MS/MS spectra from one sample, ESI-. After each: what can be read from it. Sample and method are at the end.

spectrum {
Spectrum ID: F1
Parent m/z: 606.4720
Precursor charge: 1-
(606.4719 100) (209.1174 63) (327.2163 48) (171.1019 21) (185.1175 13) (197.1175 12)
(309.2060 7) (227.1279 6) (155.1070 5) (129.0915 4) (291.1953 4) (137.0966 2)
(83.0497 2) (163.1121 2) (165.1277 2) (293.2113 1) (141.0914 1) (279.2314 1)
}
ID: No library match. Formula candidates: C36H64NO6-, score 0.70. If right, neutral C36H65NO6, [M-H]-. If C36H64NO6-: fragments: 327.2163 C18H31O5-, 309.2060 C18H29O4-, 291.1953 C18H27O3-, 227.1279 C12H19O4-, 209.1174 C12H17O3-, 197.1175 C11H17O3-, 185.1175 C10H17O3-, 171.1019 C9H15O3-, 155.1070 C9H15O2-, 129.0915 C7H13O2-. It comes off at 2.5 min. Collision energy 35.

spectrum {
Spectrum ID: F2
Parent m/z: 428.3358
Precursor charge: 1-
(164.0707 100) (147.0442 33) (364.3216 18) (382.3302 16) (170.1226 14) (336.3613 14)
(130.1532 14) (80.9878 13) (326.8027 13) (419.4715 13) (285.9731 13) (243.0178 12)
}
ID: Ion formula probably C24H46NO5-. Another ion of the same compound would help confirm this. Estimated probability 0.84. It comes off at 2.4 min. Collision energy 35.
Peak formulas, by exact mass: 382.3302: C23H44NO3- (loss of CH2O2); 364.3216: C23H42NO2- (loss of CH2O2 + H2O); 164.0707: C9H10NO2-; 147.0442: C9H7O2-

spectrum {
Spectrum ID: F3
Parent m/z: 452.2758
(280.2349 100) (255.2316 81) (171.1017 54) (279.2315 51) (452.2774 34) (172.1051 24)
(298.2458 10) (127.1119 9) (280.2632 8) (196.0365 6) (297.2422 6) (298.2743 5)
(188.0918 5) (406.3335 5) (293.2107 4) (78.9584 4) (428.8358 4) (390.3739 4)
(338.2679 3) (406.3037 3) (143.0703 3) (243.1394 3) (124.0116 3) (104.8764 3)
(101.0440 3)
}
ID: Ion formula probably C21H43NO7P-. This scan alone may not settle the call. Estimated probability 0.73. The spectrum may be mixed. It comes off at 2.4 min. Collision energy 35.
Peak formulas, by exact mass: 452.2774: C21H43NO7P- precursor; 298.2743: C18H36NO2- (loss of C3H7O5P); 297.2422: C18H33O3- (loss of C3H10NO4P); 293.2107: C18H29O3- (loss of C3H14NO4P); 280.2632: C18H34NO- (loss of C3H9O6P); 279.2315: C18H31O2- (loss of C3H12NO5P); 255.2316: C16H31O2- (loss of C5H12NO5P); 196.0365: C5H11NO5P-; 188.0918: C8H14NO4-; 171.1017: C9H15O3-; 127.1119: C8H15O-

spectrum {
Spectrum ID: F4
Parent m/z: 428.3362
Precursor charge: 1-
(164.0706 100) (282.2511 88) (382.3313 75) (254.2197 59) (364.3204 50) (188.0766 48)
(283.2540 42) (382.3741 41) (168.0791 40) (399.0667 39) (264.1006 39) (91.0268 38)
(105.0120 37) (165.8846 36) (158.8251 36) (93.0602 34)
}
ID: Ion formula probably C24H46NO5-. Another ion of the same compound would help confirm this. It comes off at 2.5 min. Collision energy 35.

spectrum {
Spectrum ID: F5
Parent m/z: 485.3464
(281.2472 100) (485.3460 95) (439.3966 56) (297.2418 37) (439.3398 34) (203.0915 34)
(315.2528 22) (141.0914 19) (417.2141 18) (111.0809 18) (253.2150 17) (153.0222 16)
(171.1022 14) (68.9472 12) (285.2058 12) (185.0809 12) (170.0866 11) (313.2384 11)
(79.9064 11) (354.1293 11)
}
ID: Ion formula probably C27H49O7-. Estimated probability 0.56. It comes off at 2.5 min. Collision energy 35.
Peak formulas, by exact mass: 485.3460: C27H49O7- precursor; 439.3398: C26H47O5- (loss of CH2O2); 315.2528: C18H35O4- (loss of C9H14O3); 313.2384: C18H33O4- (loss of C9H16O3); 297.2418: C18H33O3- (loss of C9H16O4); 285.2058: C16H29O4-; 281.2472: C18H33O2-; 253.2150: C16H29O2-; 203.0915: C9H15O5-; 185.0809: C9H13O4-; 171.1022: C9H15O3-; 141.0914: C8H13O2-; 111.0809: C7H11O-

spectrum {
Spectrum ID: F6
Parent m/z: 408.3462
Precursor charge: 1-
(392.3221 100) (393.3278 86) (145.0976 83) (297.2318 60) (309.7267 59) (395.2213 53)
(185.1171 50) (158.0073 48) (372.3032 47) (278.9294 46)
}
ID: Ion formula probably C25H46NO3-. This scan alone may not settle the call. Some main peaks are unassigned, so the spectrum may be mixed. It comes off at 2.4 min. Collision energy 35.

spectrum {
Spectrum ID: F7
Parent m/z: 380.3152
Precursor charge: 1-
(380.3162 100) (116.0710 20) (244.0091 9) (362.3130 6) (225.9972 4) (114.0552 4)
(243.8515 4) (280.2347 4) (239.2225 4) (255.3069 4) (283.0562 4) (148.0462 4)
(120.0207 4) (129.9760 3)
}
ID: Ion formula probably C23H42NO3-. This scan alone may not settle the call. It comes off at 2.5 min. Collision energy 35.

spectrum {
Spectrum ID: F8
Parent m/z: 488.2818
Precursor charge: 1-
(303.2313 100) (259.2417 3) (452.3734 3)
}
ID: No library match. Formula candidates: C31H38NO4-, score 0.21; C24H42NO9-, score 0.09. It comes off at 2.5 min. Collision energy 35.

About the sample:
Species: Homo sapiens
MS platform: Obitrap ID-X Tribrid
Study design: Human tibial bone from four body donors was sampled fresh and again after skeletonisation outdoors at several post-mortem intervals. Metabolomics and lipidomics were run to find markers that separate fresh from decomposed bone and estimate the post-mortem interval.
Clinical group: deceased body donor
Method: HILIC, negative ESI, metabolomics
Decomposition stage: Skeletonised
Time: 872 days post-mortem
Material: tibial bone
Study: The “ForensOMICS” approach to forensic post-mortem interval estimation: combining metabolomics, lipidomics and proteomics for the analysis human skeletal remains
